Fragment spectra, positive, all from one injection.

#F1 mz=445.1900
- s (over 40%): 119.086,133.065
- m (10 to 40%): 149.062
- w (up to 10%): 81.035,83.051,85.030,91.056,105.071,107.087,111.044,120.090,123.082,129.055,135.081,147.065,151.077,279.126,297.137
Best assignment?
Low-mass fragments fit 119.086 C9H11+, 111.044 C6H7O2+. No confident formula. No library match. RT = 4.1 min

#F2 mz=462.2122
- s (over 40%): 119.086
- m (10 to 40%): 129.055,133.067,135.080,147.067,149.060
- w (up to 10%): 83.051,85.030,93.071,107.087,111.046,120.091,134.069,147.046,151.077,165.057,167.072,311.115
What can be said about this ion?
Likely formula C24H28O8 ([M+NH4]+, ion C24H32NO8+). This scan alone may not settle the call. RT = 4.1 min.
Fragment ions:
  m/z 85.030 C4H5O2+
  m/z 119.086 C9H11+
  m/z 129.055 C6H9O3+
  m/z 135.080 C9H11O+
  m/z 149.060 C9H9O2+

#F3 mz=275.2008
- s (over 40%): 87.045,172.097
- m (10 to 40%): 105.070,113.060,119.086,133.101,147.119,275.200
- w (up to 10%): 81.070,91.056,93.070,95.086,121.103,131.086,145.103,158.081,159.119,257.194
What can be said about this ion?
The ion is C18H27O2+. RT = 4.1 min.
Fragment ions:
  m/z 81.070 C6H9+
  m/z 87.045 C4H7O2+
  m/z 93.070 C7H9+
  m/z 95.086 C7H11+
  m/z 105.070 C8H9+
  m/z 113.060 C6H9O2+
  m/z 119.086 C9H11+
  m/z 131.086 C10H11+
  m/z 133.101 C10H13+
  m/z 275.200 precursor

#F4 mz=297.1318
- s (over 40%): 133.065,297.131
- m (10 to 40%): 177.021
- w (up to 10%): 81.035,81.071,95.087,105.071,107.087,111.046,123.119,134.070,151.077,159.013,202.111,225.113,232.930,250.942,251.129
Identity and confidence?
Low-mass fragments fit 107.087 C8H11+, 95.087 C7H11+. Tentative formulas, best first: C15H21O6+ (score 0.22, explains 37%). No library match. RT = 4.1 min

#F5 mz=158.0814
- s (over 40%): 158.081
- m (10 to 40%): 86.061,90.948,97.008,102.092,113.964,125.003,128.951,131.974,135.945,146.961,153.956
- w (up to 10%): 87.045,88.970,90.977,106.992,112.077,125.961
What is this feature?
Ion formula probably C7H12NO3+. Another ion of the same compound would help confirm this. RT = 4.1 min

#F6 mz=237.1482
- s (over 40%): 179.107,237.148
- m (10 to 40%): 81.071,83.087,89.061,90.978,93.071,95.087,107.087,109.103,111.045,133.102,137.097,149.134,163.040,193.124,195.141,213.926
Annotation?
The ion is C14H21O3+. This scan alone may not settle the call. RT = 4.1 min

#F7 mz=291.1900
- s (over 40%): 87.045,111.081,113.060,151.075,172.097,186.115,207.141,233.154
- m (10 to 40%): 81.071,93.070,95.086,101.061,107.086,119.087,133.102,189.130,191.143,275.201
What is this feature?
Low-mass fragments fit 133.102 C10H13+, 107.086 C8H11+, 95.086 C7H11+, 93.070 C7H9+, 87.045 C4H7O2+. No confident formula. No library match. RT = 4.1 min

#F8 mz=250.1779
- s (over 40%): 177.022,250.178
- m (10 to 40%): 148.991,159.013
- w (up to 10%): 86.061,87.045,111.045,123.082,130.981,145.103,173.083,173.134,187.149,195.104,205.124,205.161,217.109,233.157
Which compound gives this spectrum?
The ion is C13H25NNaO2+. Another ion of the same compound would help confirm this. RT = 4.1 min

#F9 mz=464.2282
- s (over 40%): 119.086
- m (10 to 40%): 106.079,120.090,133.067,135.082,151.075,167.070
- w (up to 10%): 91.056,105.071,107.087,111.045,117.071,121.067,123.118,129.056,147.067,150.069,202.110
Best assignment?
Likely formula C24H30O8 ([M+NH4]+, ion C24H34NO8+). This scan alone may not settle the call. RT = 4.2 min.
Fragment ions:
  m/z 107.087 C8H11+
  m/z 111.045 C6H7O2+
  m/z 119.086 C9H11+
  m/z 151.075 C9H11O2+
  m/z 167.070 C9H11O3+

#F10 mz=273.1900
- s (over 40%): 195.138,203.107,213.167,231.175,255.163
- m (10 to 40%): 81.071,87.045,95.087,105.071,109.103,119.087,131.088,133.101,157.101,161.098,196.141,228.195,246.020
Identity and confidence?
No confident formula. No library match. RT = 4.2 min

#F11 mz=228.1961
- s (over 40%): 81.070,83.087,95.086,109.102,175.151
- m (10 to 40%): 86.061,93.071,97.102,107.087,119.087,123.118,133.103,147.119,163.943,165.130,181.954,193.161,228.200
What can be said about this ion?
The ion is C13H26NO2+. This scan alone may not settle the call. RT = 4.2 min

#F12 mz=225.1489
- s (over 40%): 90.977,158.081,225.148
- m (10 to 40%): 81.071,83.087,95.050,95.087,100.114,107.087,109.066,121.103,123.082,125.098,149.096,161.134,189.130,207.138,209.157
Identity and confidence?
The ion is C13H21O3+. This scan alone may not settle the call. RT = 4.2 min

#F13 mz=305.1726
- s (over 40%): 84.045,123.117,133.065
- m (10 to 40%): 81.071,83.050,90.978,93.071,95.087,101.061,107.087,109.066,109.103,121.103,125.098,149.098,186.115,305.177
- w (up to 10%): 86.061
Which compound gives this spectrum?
Ion formula probably C16H26NaO4+. RT = 4.2 min.
Fragment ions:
  m/z 81.071 C6H9+
  m/z 83.050 C5H7O+
  m/z 107.087 C8H11+
  m/z 109.066 C7H9O+
  m/z 133.065 C9H9O+

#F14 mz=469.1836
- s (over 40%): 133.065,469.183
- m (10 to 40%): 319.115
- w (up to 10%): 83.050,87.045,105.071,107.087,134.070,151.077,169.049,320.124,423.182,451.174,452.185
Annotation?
Ion formula probably C24H30NaO8+. RT = 4.2 min.
Fragment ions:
  m/z 107.087 C8H11+
  m/z 133.065 C9H9O+
  m/z 319.115 C15H20NaO6+
  m/z 451.174 C24H28NaO7+
  m/z 469.183 precursor

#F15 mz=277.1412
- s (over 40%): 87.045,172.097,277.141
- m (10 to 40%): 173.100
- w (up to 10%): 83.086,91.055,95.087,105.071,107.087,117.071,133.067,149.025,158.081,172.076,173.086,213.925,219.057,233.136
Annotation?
Ion formula probably C14H22NaO4+. Another ion of the same compound would help confirm this. RT = 4.2 min

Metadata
Species: Zea mays
Mass spectrometer: Q-Exactive
Study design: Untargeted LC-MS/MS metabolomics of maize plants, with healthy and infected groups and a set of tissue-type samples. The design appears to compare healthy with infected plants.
Method: Q-Exactive LC-MS/MS
Health: healthy
Data set: 3D-Maize I
